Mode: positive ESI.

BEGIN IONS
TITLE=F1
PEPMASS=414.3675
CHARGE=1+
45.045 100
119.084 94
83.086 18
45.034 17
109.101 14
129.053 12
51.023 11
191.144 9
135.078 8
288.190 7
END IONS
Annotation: Fragments with one fitting formula: 109.101 C8H13+, 83.086 C6H11+, 51.023 C4H3+, 45.034 C2H5O+. Retention 6.9 min.

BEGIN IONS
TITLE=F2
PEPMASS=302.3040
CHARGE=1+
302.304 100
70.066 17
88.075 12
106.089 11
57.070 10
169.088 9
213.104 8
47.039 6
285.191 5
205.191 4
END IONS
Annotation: Ion C18H40NO2+, likely [M+H]+ of C18H39NO2; structure open. Retention 6.9 min.

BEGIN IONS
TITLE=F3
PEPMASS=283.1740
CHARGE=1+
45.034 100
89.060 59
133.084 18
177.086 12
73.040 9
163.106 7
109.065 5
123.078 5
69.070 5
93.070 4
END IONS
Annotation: Best ion formula, uncertain: C12H27O7+. The call may need more than this one scan. Retention 7.0 min.
Peaks:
- 45.034: C2H5O+
- 69.070: C5H9+
- 89.060: C4H9O2+
- 109.065: C7H9O+
Possible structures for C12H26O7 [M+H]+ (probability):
- 0.47 Hexaethylene glycol, OCCOCCOCCOCCOCCOCCO
- 0.53 other

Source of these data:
Organism or sample type: Homo sapiens
MS platform: 6545 Q-TOF LC/MS
Study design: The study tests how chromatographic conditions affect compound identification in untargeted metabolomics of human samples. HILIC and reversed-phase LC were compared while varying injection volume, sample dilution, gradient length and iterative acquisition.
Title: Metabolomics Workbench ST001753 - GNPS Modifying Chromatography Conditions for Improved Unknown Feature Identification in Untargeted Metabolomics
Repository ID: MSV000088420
